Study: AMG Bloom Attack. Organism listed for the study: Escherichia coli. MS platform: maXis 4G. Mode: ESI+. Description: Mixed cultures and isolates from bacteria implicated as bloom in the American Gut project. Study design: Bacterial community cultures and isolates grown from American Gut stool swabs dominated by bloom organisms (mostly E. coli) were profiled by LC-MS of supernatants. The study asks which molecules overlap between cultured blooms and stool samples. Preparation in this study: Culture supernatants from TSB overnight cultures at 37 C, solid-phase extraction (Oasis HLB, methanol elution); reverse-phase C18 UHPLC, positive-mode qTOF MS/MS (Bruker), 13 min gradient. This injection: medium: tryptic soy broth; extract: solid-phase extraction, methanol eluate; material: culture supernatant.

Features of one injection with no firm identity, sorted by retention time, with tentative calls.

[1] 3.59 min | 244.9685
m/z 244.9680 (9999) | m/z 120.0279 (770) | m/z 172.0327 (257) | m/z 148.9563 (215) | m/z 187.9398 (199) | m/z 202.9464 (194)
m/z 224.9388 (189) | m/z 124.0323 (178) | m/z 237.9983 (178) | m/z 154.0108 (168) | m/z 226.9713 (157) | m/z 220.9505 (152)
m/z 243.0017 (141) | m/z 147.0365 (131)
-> No annotation.

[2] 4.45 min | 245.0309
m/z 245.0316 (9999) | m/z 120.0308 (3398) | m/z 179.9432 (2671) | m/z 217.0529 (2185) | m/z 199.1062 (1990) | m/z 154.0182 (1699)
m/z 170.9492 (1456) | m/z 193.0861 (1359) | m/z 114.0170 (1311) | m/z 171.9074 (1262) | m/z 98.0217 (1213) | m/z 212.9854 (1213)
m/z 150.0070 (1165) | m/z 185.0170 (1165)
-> By mass alone: 114.0170 C4H4NO3+.

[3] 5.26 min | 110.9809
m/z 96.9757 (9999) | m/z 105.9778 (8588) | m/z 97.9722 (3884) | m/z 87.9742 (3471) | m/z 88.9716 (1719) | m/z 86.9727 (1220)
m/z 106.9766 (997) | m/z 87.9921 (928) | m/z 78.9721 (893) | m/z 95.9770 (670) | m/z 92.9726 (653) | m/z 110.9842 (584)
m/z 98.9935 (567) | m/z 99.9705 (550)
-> Likely inorganic or metal-containing ion.

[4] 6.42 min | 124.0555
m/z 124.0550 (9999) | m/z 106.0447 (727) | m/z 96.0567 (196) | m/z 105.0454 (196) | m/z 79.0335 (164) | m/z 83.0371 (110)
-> Mass differences fit H2O to 106.0447, CH3NO to 79.0335.

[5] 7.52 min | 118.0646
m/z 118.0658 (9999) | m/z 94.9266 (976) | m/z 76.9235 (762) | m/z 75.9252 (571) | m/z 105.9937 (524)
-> Best ion formula, uncertain: C8H8N+.

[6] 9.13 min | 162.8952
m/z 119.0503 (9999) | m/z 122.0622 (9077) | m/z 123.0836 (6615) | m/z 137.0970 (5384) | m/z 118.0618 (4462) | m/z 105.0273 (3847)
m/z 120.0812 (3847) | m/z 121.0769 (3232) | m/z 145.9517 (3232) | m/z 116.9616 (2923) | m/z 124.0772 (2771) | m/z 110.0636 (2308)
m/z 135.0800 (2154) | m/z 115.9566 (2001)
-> Unknown.

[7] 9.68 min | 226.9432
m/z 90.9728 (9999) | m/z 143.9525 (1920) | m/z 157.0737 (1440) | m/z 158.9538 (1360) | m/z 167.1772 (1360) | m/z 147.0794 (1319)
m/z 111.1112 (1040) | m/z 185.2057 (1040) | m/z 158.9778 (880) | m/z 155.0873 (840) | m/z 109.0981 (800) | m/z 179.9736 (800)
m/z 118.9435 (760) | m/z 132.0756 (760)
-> Tentative formulas, best first: C5H5Cl2N2O2S+ (score 0.46, explains 44%).
